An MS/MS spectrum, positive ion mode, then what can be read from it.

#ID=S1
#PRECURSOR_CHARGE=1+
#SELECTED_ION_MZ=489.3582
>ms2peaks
95.0861; 3203 C7H11+
149.1328; 3347
189.1638; 4202
201.1640; 3333
207.1744; 4106 C14H23O+
229.1589; 9111 C16H21O+
247.1694; 6406 C16H23O2+
417.3164; 4280 C30H41O+ loss of H8O4
423.3263; 4810 C29H43O2+ loss of CH6O3
435.3263; 7866 C30H43O2+ loss of 3 H2O
441.3365; 2932 C29H45O3+ loss of CH4O2
453.3369; 10000 C30H45O3+ loss of 2 H2O
471.3467; 6753 C30H47O4+ loss of H2O
489.3580; 4316 precursor
Call: [M+H-H2O]+ of C30H50O6; a weak lead is Gymnemagenin, CC1(C)CC2C3=CCC4C5(C)CCC(O)C(C)(CO)C5CCC4(C)C3(C)CC(O)C2(CO)C(O)C1O or something close to it. Retention time: 5.5 min.
Ranked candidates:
Gymnemagenin, CC1(C)CC2C3=CCC4C5(C)CCC(O)C(C)(CO)C5CCC4(C)C3(C)CC(O)C2(CO)C(O)C1O as [M+H-H2O]+ (28%)
Aescigenin, CC1(C)CC2C3=CCC4C5(C)CCC(O)C(C)(CO)C5CCC4(C)C3(C)CC3OC1C(O)C32CO as [M+H]+ (6%)
Bemeuxin, CC1(C)CC2C3=CCC4C5(C)CCC(=O)C(C)(C)C5CCC4(C)C3(C)CC(O)C2(CO)C(O)C1O as [M+H]+ (6%)
Camelliagenin B, CC1(C)CC(O)C2(CO)C(O)CC3(C)C(=CCC4C5(C)CCC(O)C(C)(C=O)C5CCC43C)C2C1 as [M+H]+ (4%)
other (56%)

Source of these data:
Species: Jeffersonia diphylla
MS platform: Orbitrap Fusion
Study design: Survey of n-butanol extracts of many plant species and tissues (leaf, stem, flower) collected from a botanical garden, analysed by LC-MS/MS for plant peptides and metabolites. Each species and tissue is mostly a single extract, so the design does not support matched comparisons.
Setting: botanical garden, adult live plants
Material: leaf
Project: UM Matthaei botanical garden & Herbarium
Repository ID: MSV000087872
